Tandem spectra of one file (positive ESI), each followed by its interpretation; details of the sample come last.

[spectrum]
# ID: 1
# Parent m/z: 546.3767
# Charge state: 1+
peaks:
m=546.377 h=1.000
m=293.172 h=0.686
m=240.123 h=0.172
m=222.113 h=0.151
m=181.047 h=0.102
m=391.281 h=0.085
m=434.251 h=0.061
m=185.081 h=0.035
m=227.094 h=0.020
Best ion formula, uncertain: C32H52NO6+. A better scan would help confirm this. Eluted at 11.6 min.

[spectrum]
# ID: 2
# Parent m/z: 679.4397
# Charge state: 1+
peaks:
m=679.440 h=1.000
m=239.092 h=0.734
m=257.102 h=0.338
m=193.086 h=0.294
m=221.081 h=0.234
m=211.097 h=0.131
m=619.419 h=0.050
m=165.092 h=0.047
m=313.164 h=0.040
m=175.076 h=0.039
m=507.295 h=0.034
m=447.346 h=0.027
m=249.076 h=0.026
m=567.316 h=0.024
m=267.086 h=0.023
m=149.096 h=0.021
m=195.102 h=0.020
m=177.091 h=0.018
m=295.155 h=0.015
Best ion formula, uncertain: C36H64NaO10+. Eluted at 12.0 min.
Peak assignments: 165.092 C10H13O2+ | 175.076 C11H11O2+ | 193.086 C11H13O3+ | 211.097 C11H15O4+ | 221.081 C12H13O4+ | 239.092 C12H15O5+ | 257.102 C12H17O6+ | 313.164 C16H25O6+ | 507.295 C26H44NaO8+ | 619.419 C34H60NaO8+ loss of C2H4O2 | 679.440 precursor

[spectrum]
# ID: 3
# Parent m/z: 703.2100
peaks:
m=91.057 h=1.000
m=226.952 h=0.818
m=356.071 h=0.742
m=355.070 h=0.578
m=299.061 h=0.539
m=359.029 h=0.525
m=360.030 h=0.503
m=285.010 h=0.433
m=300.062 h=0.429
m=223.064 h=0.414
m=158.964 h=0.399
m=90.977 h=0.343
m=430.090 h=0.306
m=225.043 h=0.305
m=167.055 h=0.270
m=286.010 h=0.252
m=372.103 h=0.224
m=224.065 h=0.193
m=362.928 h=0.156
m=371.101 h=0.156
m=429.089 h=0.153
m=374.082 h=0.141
Reads as siloxane background ion. Eluted at 12.0 min.

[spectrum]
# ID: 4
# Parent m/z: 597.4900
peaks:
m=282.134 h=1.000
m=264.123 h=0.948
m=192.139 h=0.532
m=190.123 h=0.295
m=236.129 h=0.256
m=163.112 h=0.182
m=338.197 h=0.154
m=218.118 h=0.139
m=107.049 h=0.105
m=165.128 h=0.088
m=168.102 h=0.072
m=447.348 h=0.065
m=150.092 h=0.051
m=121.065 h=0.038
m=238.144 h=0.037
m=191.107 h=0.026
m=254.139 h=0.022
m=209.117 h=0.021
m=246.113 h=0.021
By mass alone: 165.128 C11H17O+, 163.112 C11H15O+, 150.092 C9H12NO+, 107.049 C7H7O+. No confident formula. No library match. Eluted at 12.3 min.

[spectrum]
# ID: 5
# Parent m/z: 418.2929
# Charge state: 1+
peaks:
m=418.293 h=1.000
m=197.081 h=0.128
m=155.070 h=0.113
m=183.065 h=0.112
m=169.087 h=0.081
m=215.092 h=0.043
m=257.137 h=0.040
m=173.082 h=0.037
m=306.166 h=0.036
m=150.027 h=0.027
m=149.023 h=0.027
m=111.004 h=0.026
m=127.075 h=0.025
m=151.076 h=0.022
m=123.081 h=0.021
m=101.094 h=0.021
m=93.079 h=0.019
Best ion formula, uncertain: C23H41NNaO4+. Another ion of the same compound would help confirm this. Eluted at 11.2 min.
Peak assignments: 123.081 C8H11O+ | 127.075 C7H11O2+ | 149.023 C8H5O3+ | 151.076 C9H11O2+ | 155.070 C8H11O3+ | 169.087 C9H13O3+ | 173.082 C9H12NNaO+• | 183.065 C9H11O4+ | 197.081 C10H13O4+ | 418.293 precursor

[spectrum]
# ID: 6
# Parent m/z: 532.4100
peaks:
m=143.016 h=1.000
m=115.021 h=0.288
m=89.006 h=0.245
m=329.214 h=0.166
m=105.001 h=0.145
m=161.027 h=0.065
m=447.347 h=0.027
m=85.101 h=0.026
[M+H]+ of C30H58O5S; probably CCCCCCCCCCCCOC(=O)CCSCCC(=O)OCCCCCCC(O)CCCCC or a near isomer. The selected precursor is its M+1 isotope peak. Eluted at 12.8 min.

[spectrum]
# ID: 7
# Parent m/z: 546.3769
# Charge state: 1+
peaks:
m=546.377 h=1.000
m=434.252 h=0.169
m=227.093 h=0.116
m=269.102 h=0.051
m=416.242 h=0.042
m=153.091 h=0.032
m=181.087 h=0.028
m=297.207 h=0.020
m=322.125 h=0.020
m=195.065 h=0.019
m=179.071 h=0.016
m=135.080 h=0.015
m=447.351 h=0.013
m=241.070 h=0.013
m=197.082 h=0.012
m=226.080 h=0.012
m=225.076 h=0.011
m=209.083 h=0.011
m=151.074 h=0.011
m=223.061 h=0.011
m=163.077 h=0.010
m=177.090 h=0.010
Best ion formula, uncertain: C30H53NNaO6+. Another ion of the same compound would help confirm this. Eluted at 11.2 min.
Peak assignments: 135.080 C9H11O+ | 153.091 C9H13O2+ | 179.071 C10H11O3+ | 181.087 C10H13O3+ | 195.065 C10H11O4+ | 223.061 C11H11O5+ | 225.076 C11H13O5+ | 241.070 C11H13O6+ | 269.102 C13H17O6+ | 297.207 C17H29O4+ | 322.125 C14H21NNaO6+ | 416.242 C22H35NNaO5+ | 434.252 C22H37NNaO6+ | 546.377 precursor

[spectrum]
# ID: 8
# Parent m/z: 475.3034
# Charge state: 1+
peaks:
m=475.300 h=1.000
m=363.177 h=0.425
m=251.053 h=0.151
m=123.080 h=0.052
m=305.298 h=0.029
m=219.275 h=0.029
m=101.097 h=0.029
By mass alone: 101.097 C6H13O+. Candidate ion formulas, none certain: C26H44NaO6+ 0.24. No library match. Eluted at 11.3 min.

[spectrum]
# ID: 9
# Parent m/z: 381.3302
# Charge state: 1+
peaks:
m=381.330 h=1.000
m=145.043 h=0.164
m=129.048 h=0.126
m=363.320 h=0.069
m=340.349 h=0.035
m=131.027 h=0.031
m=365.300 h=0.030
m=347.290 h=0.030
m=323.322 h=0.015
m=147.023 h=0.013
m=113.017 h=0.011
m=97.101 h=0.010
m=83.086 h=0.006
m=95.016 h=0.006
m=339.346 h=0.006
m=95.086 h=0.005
Neutral losses: H2O to 363.320. By mass alone: 97.101 C7H13+. No confident formula. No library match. Eluted at 12.3 min.

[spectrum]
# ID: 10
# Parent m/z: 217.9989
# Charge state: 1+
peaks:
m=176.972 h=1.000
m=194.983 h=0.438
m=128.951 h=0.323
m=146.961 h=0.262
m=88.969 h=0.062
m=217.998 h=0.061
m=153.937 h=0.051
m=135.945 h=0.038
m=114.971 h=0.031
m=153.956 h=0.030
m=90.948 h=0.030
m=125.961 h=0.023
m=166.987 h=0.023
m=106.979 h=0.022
Reads as inorganic or metal-containing ion. Eluted at 13.3 min.

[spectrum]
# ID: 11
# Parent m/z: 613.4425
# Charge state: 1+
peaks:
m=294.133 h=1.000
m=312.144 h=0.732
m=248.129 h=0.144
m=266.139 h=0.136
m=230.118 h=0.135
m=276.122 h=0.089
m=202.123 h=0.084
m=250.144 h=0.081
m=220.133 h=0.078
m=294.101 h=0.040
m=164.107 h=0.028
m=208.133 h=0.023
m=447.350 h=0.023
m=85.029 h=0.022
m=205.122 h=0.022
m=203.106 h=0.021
Candidate ion formulas, none certain: C33H61N2O8+ 0.39. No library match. Eluted at 11.2 min.

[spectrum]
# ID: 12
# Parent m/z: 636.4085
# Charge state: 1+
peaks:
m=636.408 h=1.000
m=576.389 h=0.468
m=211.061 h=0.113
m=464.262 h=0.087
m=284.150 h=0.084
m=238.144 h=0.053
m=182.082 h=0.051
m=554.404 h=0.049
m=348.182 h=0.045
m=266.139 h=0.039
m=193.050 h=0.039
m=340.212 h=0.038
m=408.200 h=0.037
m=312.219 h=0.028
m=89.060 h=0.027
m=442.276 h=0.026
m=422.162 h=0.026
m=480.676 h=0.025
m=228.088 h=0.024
Likely formula C33H59NO9 ([M+Na]+, ion C33H59NNaO9+). Another ion of the same compound would help confirm this. Eluted at 11.3 min.
Peak assignments: 182.082 C9H12NO3+ | 193.050 C10H9O4+ | 211.061 C10H11O5+ | 238.144 C13H20NO3+ | 266.139 C14H20NO4+ | 284.150 C14H22NO5+ | 340.212 C18H30NO5+ | 348.182 C19H26NO5+ | 408.200 C19H31NNaO7+ | 464.262 C23H39NNaO7+ | 636.408 precursor

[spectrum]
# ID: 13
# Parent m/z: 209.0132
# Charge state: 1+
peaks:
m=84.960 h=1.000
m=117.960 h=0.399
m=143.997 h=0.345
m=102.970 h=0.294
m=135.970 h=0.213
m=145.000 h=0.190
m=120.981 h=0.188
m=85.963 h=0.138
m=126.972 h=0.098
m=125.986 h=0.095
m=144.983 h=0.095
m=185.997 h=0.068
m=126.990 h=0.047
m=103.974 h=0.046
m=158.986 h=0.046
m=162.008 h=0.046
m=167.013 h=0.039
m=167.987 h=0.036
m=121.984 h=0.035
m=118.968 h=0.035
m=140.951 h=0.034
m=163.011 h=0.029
Reads as inorganic or metal-containing ion. Eluted at 13.1 min.

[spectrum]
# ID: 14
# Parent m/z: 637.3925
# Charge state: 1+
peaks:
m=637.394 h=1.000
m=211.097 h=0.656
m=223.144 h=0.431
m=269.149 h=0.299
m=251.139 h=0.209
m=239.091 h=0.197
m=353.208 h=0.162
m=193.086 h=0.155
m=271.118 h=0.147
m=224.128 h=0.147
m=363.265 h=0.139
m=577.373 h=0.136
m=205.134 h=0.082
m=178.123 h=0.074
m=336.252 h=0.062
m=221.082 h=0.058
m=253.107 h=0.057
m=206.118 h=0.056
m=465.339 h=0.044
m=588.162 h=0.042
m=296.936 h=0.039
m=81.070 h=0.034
Neutral losses: C2H4O2 to 577.373. By mass alone: 81.070 C6H9+. No confident formula. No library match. Eluted at 11.4 min.

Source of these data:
Sample origin: Pseudo-nitzschia delicatissima
Acquired on: Q-Exactive
Study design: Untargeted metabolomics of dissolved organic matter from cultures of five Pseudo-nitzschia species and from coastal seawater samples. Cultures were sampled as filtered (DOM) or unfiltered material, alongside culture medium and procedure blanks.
Extract: filtered (DOM)
Material: culture dissolved organic matter
Data set: Pseudonitzschia Metabolomes
Accession: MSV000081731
